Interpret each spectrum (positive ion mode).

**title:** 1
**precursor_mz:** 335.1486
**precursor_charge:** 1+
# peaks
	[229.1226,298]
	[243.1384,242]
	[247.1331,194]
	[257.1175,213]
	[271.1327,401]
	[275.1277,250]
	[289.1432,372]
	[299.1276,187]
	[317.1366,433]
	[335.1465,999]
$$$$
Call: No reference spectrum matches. Formula: undetermined. Mass differences fit 2 H2O to 299.1276, CH2O2 to 289.1432, C2H4O2 to 275.1277, CH2O2 + H2O to 271.1327. Observed at 13.5 min.

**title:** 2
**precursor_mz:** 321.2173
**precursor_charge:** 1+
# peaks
	[60.0810,105] <C3H10N+>
	[86.0966,71] <C5H12N+>
	[105.0701,125] <C8H9+>
	[130.0865,160] <C6H12NO2+>
	[132.1021,46] <C6H14NO2+>
	[216.1386,79] <C14H18NO+>
	[234.1491,50] <C14H20NO2+ (loss of C4H9NO)>
	[262.1441,56] <C15H20NO3+ (loss of C3H9N)>
	[275.1275,45]
	[321.2175,999] <precursor>
$$$$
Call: Tentative composition C18H29N2O3+. Confidence 0.71. Observed at 13.6 min.
Candidates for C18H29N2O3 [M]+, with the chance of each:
CC(C)CC(NC(=O)C(Cc1ccccc1)[N+](C)(C)C)C(=O)O (in silico), p=11%
something else, p=89%

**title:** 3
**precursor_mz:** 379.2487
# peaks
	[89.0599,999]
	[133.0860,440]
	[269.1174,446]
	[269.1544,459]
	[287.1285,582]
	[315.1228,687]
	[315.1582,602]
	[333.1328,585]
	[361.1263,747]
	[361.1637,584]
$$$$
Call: Tentative composition C22H35O5+. A better scan would help confirm this. Some main peaks are unassigned, so the spectrum may be mixed. Observed at 13.6 min.

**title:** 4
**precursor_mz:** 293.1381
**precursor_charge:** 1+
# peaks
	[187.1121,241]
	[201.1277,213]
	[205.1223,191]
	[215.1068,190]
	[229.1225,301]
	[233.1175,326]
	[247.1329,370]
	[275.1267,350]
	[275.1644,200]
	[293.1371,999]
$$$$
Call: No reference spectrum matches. Formula: undetermined. Mass differences fit CH2O2 to 247.1329, C2H4O2 to 233.1175, CH2O2 + H2O to 229.1225. Observed at 13.6 min.

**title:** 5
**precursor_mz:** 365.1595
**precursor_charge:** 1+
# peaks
	[259.1331,235] <C16H19O3+>
	[273.1482,217] <C17H21O3+ (loss of C2H4O4)>
	[283.1332,205] <C18H19O3+ (loss of CH6O4)>
	[301.1435,348] <C18H21O4+ (loss of CH2O2 + H2O)>
	[319.1169,205] <C17H19O6+ (loss of C2H6O)>
	[319.1535,322] <C18H23O5+ (loss of CH2O2)>
	[329.1377,209] <C19H21O5+ (loss of 2 H2O)>
	[347.1116,194]
	[347.1478,396]
	[365.1583,999] <precursor>
$$$$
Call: Ion C19H25O7+, likely [M+H]+ of C19H24O7; structure open. Confidence 0.90. Observed at 13.7 min.

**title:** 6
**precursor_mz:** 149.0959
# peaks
	[91.0544,112] <C7H7+ (loss of C3H6O)>
	[93.0700,214] <C7H9+ (loss of C3H4O)>
	[105.0701,69] <C8H9+ (loss of C2H4O)>
	[107.0857,145] <C8H11+ (loss of C2H2O)>
	[121.0285,319]
	[121.0649,199] <C8H9O+ (loss of C2H4)>
	[121.1013,146] <C9H13+ (loss of CO)>
	[131.0492,132]
	[131.0857,125] <C10H11+ (loss of H2O)>
	[149.0963,999] <precursor>
$$$$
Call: The ion is C10H13O+. Confidence 1.00. Observed at 13.7 min.

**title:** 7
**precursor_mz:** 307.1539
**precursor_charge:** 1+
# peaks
	[201.1275,194] <C14H17O+>
	[229.1226,162] <C15H17O2+ (loss of C2H6O3)>
	[233.1176,172] <C14H17O3+ (loss of C3H6O2)>
	[243.1381,315] <C16H19O2+ (loss of CH2O2 + H2O)>
	[247.1329,271] <C15H19O3+ (loss of C2H4O2)>
	[261.1123,244] <C15H17O4+ (loss of C2H6O)>
	[261.1486,330] <C16H21O3+ (loss of CH2O2)>
	[271.1328,185] <C17H19O3+ (loss of 2 H2O)>
	[289.1426,383]
	[307.1527,999] <precursor>
$$$$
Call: Ion C17H23O5+, likely [M+H]+ of C17H22O5; structure open. Confidence 0.71. Observed at 14.0 min.
Candidates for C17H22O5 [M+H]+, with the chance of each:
Tenulin, CC1CC2OC(=O)C3(C)C2C(OC3(C)O)C2(C)C(=O)C=CC12, p=19%
something else, p=81%

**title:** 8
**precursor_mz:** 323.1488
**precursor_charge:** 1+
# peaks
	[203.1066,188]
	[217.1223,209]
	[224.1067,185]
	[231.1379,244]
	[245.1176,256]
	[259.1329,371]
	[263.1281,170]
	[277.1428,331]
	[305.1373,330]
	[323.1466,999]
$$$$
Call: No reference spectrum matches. Formula: undetermined. Mass differences fit CH2O2 to 277.1428, C2H4O2 to 263.1281, CH2O2 + H2O to 259.1329. Observed at 14.2 min.

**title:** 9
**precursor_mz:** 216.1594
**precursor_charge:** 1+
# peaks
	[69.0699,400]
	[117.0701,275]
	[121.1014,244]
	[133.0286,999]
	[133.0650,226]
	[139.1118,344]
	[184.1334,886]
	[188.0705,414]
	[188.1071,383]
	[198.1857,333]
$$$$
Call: Ion C11H22NO3+, likely [M+H]+ of C11H21NO3; structure open. Observed at 14.3 min.

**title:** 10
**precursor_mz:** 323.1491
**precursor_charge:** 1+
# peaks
	[203.1072,165] <C13H15O2+>
	[217.1225,206] <C14H17O2+>
	[231.1383,259] <C15H19O2+ (loss of C2H4O4)>
	[245.1175,217] <C15H17O3+ (loss of C2H6O3)>
	[259.1327,322] <C16H19O3+ (loss of CH2O2 + H2O)>
	[263.1281,209] <C15H19O4+ (loss of C2H4O2)>
	[277.1436,357] <C16H21O4+ (loss of CH2O2)>
	[305.1374,381]
	[305.1729,187]
	[323.1476,999] <precursor>
$$$$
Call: Tentative composition C17H23O6+. This spectrum alone may not be enough to confirm it. Confidence 0.62. Observed at 14.7 min.

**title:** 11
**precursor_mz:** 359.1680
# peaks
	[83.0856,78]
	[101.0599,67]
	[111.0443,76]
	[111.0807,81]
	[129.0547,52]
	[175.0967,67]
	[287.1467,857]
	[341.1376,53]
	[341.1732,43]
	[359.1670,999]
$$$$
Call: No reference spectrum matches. Ranked ion formulas (unconfirmed): C21H27O3S+, score 0.52; C15H28NaO8+, score 0.19. Under C21H27O3S+: main product ions: 287.1467 C18H23OS+, 129.0547 C6H9O3+, 111.0807 C7H11O+, 111.0443 C6H7O2+, 101.0599 C5H9O2+, 83.0856 C6H11+. Observed at 15.0 min.

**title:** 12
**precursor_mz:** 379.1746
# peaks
	[217.1227,163] <C14H17O2+>
	[269.1538,151] <C18H21O2+>
	[297.1493,168] <C19H21O3+ (loss of CH6O4)>
	[315.1595,197] <C19H23O4+ (loss of CH2O2 + H2O)>
	[333.1696,180] <C19H25O5+ (loss of CH2O2)>
	[343.1539,186] <C20H23O5+ (loss of 2 H2O)>
	[347.1478,147]
	[347.1834,141]
	[361.1631,396]
	[379.1744,999] <precursor>
$$$$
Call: Ion C20H27O7+, likely [M+H]+ of C20H26O7; structure open. Confidence 0.84. Observed at 15.2 min.

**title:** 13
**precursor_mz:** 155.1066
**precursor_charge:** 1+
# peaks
	[95.0857,280] <C7H11+ (loss of C2H4O2)>
	[98.9843,280]
	[106.9437,578]
	[108.9594,999]
	[109.0649,261] <C7H9O+ (loss of C2H6O)>
	[109.1014,450] <C8H13+ (loss of CH2O2)>
	[113.0599,235] <C6H9O2+ (loss of C3H6)>
	[122.9750,368]
	[137.0963,230] <C9H13O+ (loss of H2O)>
	[155.1068,742] <precursor>
$$$$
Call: Ion C9H15O2+, likely [M+H]+ of C9H14O2; structure open. Confidence 0.94. Observed at 15.3 min.

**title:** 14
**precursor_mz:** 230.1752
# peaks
	[69.0701,195] <C5H9+>
	[97.0651,158] <C6H9O+>
	[134.0714,855]
	[135.1170,350] <C10H15+ (loss of C2H9NO3)>
	[147.0445,104]
	[152.1437,146] <C10H18N+ (loss of C2H6O3)>
	[153.1275,318] <C10H17O+ (loss of C2H7NO2)>
	[170.1542,96] <C10H20NO+ (loss of C2H4O2)>
	[174.0545,116]
	[198.1492,999] <C11H20NO2+ (loss of CH4O)>
$$$$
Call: Tentative composition C12H24NO3+. This spectrum alone may not be enough to confirm it. Confidence 0.78. Observed at 15.3 min.

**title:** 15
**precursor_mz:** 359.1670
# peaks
	[125.0960,26]
	[187.1115,26]
	[215.1255,30] <C9H20NaO4+>
	[287.1466,702] <C12H24NaO6+ (loss of C3H4O2)>
	[295.1684,27]
	[313.1429,28]
	[313.1800,39]
	[341.1378,49]
	[341.1752,41]
	[359.1666,999] <precursor>
$$$$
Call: Ion C15H28NaO8+, likely [M+Na]+ of C15H28O8; structure open. Class: Carboxylic acids and derivatives. A better scan would help confirm this. Confidence 0.87. Observed at 15.3 min.
Candidates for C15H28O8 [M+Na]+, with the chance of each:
C=COCCOCCOCCOCCOCCOCCC(=O)O, p=10%
something else, p=90%

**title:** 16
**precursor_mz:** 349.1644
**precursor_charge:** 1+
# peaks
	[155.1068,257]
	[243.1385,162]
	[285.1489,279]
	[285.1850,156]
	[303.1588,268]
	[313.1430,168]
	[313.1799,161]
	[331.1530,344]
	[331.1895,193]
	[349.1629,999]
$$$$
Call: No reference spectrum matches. Formula: undetermined. Mass differences fit 2 H2O to 313.1430, CH2O2 to 303.1588, CH2O2 + H2O to 285.1489. By mass alone: 155.1068 C9H15O2+. Observed at 15.3 min.

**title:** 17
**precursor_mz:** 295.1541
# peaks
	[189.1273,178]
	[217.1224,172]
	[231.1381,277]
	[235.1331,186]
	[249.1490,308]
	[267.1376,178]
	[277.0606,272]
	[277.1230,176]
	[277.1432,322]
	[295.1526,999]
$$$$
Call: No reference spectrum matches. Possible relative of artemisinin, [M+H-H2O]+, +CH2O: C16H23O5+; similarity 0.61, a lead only. Ranked ion formulas (unconfirmed): C16H23O5+, score 0.89. If right, neutral C16H22O5, [M+H]+. Under C16H23O5+: main product ions: 277.1432 C16H21O4+, 249.1490 C15H21O3+, 235.1331 C14H19O3+, 231.1381 C15H19O2+, 217.1224 C14H17O2+, 189.1273 C13H17O+. Mass differences fit H2O to 277.1432, CH2O2 to 249.1490, C2H4O2 to 235.1331, CH2O2 + H2O to 231.1381. Observed at 15.5 min.

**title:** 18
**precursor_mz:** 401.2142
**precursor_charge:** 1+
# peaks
	[329.1935,730] <C15H30NaO6+ (loss of C3H4O2)>
	[355.1911,16]
	[383.1479,19]
	[383.1864,24]
	[383.2227,15]
	[401.2154,999] <precursor>
$$$$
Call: Ion C18H34NaO8+, likely [M+Na]+ of C18H34O8; structure open. Confidence 0.71. Observed at 15.7 min.
Candidates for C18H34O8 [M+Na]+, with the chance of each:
CCCCCCC(=O)OCCOCCOCCOCCOCCC(=O)O, p=19%
C=CC(=O)OCCOCCOCCOCCOCCOCCOC(C)C, p=5%
C=CC(=O)OCCOCCOCCOCCOCCOCCOCCC, p=3%
something else, p=73%

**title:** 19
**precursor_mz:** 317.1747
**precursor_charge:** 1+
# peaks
	[211.1486,142] <C16H19+>
	[243.1383,155] <C16H19O2+ (loss of C3H6O2)>
	[253.1590,167] <C18H21O+ (loss of CH2O2 + H2O)>
	[257.1537,301] <C17H21O2+ (loss of C2H4O2)>
	[271.1331,246] <C17H19O3+ (loss of C2H6O)>
	[271.1692,432] <C18H23O2+ (loss of CH2O2)>
	[299.0916,479]
	[299.1267,247]
	[299.1644,394] <C19H23O3+ (loss of H2O)>
	[317.1736,999] <precursor>
$$$$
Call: Ion C19H25O4+, likely [M+H]+ of C19H24O4; structure open. Confidence 0.72. Observed at 15.8 min.

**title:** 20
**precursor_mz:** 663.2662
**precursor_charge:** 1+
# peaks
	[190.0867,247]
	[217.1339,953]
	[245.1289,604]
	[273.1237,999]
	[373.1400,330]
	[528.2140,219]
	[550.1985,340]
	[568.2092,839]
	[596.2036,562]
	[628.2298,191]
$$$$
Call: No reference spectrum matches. Ranked ion formulas (unconfirmed): C34H39N4O10+, score 0.35. Mass differences fit H2O + NH3 to 628.2298. Observed at 16.3 min.

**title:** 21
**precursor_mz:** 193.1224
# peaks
	[105.0701,118] <C8H9+ (loss of C4H8O2)>
	[119.0494,551] <C8H7O+ (loss of C4H10O)>
	[119.0858,207] <C9H11+ (loss of C3H6O2)>
	[120.0527,846]
	[133.1014,373] <C10H13+ (loss of C2H4O2)>
	[147.1171,413] <C11H15+ (loss of CH2O2)>
	[165.1276,124] <C11H17O+ (loss of CO)>
	[175.1120,269] <C12H15O+ (loss of H2O)>
	[175.1482,135]
	[193.1228,999] <precursor>
$$$$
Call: The ion is C12H17O2+. Confidence 1.00. Observed at 16.4 min.

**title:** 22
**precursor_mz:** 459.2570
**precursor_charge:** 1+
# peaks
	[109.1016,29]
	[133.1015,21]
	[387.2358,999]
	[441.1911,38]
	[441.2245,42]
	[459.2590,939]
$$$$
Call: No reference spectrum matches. Ranked ion formulas (unconfirmed): C27H39O4S+, score 0.21. Observed at 16.6 min.

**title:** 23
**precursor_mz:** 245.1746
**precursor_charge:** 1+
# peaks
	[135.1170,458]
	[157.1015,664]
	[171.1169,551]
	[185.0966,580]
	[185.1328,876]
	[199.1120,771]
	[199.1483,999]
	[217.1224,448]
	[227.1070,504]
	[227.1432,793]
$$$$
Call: Tentative composition C13H25O4+. Another ion of the same compound would help confirm this. Observed at 16.7 min.

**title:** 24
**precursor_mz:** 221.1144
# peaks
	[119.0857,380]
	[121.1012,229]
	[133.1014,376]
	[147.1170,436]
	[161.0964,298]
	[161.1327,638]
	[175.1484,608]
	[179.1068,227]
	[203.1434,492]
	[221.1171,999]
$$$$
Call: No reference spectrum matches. Formula: undetermined. By mass alone: 121.1012 C9H13+. Observed at 16.8 min.

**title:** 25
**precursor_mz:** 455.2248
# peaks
	[81.0700,14] <C6H9+>
	[109.1013,18] <C8H13+>
	[125.0964,14] <C8H13O+>
	[159.1171,13] <C12H15+>
	[211.0943,136] <C9H16NaO4+>
	[245.1385,31] <C12H21O5+>
	[267.1205,108] <C12H20NaO5+>
	[437.1951,26]
	[437.2316,24]
	[455.2266,999] <precursor>
$$$$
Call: Tentative composition C21H36NaO9+. Confidence 0.82. Observed at 17.1 min.

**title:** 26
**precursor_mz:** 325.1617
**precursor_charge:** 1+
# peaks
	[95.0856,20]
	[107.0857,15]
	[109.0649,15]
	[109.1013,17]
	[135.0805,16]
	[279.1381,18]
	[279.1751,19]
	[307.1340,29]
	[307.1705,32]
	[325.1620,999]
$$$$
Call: Tentative composition C15H26NaO6+. This spectrum alone may not be enough to confirm it. Observed at 17.1 min.

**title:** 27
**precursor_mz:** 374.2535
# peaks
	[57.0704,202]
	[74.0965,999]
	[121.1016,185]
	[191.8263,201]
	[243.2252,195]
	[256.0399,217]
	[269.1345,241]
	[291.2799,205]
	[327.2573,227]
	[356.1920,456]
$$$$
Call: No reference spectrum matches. Formula: undetermined. By mass alone: 121.1016 C9H13+, 74.0965 C4H12N+, 57.0704 C4H9+. Observed at 17.3 min.

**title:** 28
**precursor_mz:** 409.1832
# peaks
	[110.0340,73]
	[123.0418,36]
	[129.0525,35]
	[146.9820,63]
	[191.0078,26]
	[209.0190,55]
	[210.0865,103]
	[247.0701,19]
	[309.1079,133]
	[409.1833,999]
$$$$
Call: Tentative composition C19H30NaO8+. This spectrum alone may not be enough to confirm it. Observed at 17.3 min.

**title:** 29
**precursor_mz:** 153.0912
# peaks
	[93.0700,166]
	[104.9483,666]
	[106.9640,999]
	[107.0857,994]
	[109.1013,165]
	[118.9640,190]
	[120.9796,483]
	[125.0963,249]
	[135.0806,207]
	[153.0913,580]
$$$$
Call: The ion is C9H13O2+. Observed at 17.3 min.

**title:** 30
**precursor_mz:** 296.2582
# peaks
	[67.0544,259] <C5H7+>
	[81.0700,383] <C6H9+>
	[95.0858,443] <C7H11+>
	[109.1015,399] <C8H13+>
	[113.0962,328] <C7H13O+>
	[121.1015,227] <C9H13+>
	[133.1014,284] <C10H13+>
	[135.1170,249] <C10H15+>
	[264.1938,999]
	[279.2324,353] <C18H31O2+ (loss of NH3)>
$$$$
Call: Ion C18H34NO2+, likely [M+NH4]+ of C18H30O2; structure open. Confidence 0.75. Observed at 17.7 min.

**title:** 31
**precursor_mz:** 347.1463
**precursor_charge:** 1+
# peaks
	[95.0857,58] <C7H11+>
	[109.1014,55] <C8H13+>
	[133.1015,50] <C10H13+>
	[283.1697,67]
	[287.1637,50]
	[303.1571,227] <C16H24NaO4+ (loss of CO2)>
	[315.1951,75]
	[329.1753,142]
	[329.2109,81]
	[347.1469,999] <precursor>
$$$$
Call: Tentative composition C17H24NaO6+. Confidence 0.85. Observed at 18.0 min.

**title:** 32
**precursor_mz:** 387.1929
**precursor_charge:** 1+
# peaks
	[57.0702,60] <C4H9+>
	[83.0493,162] <C5H7O+>
	[101.0599,83] <C5H9O2+>
	[118.9718,78]
	[120.9874,692]
	[175.0158,443]
	[231.0784,127]
	[275.0680,201]
	[311.1597,194] <C15H23N2O5+ (loss of C6H4)>
	[331.1307,999] <C17H19N2O5+ (loss of C4H8)>
$$$$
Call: Tentative composition C21H27N2O5+. A better scan would help confirm this. Confidence 0.72. Observed at 18.5 min.

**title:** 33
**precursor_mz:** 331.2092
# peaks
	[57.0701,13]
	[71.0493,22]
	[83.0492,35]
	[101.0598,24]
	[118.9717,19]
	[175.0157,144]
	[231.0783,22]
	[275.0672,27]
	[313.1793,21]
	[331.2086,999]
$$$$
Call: Tentative composition C13H27N6O4+. This spectrum alone may not be enough to confirm it. Observed at 18.5 min.

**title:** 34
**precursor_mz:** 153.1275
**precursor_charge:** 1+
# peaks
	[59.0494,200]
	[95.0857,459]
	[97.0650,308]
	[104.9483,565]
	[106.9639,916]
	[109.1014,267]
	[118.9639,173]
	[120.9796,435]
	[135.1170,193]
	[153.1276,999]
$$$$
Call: The ion is C10H17O+. Observed at 18.6 min.

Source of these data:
Acquired on: Q Exactive HF
Sample: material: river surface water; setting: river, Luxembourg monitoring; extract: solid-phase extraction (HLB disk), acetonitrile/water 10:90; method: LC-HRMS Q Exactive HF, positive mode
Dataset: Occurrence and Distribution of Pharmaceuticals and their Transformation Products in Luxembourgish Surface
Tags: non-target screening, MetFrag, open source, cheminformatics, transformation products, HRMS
